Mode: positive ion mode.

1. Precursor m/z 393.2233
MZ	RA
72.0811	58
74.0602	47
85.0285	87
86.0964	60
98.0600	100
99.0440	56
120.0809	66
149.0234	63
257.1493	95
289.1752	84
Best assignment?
Likely formula C17H32N2O8 ([M+H]+, ion C17H33N2O8+). This scan alone may not settle the call. Confidence 0.72. RT 66 s.
Annotated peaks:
- m/z 72.0811 C4H10N+
- m/z 74.0602 C3H8NO+
- m/z 85.0285 C4H5O2+
- m/z 86.0964 C5H12N+
- m/z 98.0600 C5H8NO+
- m/z 99.0440 C5H7O2+
- m/z 120.0809 C8H10N+
- m/z 149.0234 C8H5O3+
- m/z 257.1493 C12H21N2O4+
- m/z 289.1752 C13H25N2O5+

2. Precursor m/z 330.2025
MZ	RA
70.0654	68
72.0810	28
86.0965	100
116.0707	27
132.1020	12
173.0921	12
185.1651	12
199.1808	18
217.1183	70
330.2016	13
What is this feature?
Likely formula C15H27N3O5 ([M+H]+, ion C15H28N3O5+). Confidence 0.83. RT 64 s.
Annotated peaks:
- m/z 70.0654 C4H8N+
- m/z 72.0810 C4H10N+
- m/z 86.0965 C5H12N+
- m/z 116.0707 C5H10NO2+
- m/z 132.1020 C6H14NO2+
- m/z 173.0921 C7H13N2O3+
- m/z 185.1651 C10H21N2O+
- m/z 199.1808 C11H23N2O+
- m/z 217.1183 C9H17N2O4+
- m/z 330.2016 C15H28N3O5+ (precursor)

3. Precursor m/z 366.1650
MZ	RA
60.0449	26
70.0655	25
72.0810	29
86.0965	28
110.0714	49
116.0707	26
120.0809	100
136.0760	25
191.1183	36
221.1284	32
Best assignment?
Tentatively Ala-Phe-Glu, CC(N)C(=O)NC(Cc1ccccc1)C(=O)NC(CCC(=O)O)C(=O)O or a related isomer (C17H23N3O6, [M+H]+). Confidence 0.52. RT 65 s.
Ranked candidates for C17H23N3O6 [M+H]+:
- Ala-Phe-Glu, CC(N)C(=O)NC(Cc1ccccc1)C(=O)NC(CCC(=O)O)C(=O)O, p=0.14
- not listed, p=0.86
Annotated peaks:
- m/z 60.0449 C2H6NO+
- m/z 70.0655 C4H8N+
- m/z 72.0810 C4H10N+
- m/z 86.0965 C5H12N+
- m/z 110.0714 C5H8N3+
- m/z 116.0707 C5H10NO2+
- m/z 120.0809 C8H10N+
- m/z 136.0760 C8H10NO+
- m/z 191.1183 C11H15N2O+
- m/z 221.1284 C12H17N2O2+

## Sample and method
Organism or sample type: Mus musculus
MS platform: Q-Exactive
Preparation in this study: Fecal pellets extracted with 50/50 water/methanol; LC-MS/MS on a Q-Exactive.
This injection: latitude and longitude as deposited: 32.84 N, 117.26 W; material: feces; time: collection 3; cage: 10; setting: In chamber; genotype: LDLR knockout; extract: 50/50 water/methanol; dose: 4 weeks; treatment: intermittent hypoxia (IHH); medium: high-fat diet
Project: Mouse Fecal Metabolites
Tags: Mouse, Fecal, Feces
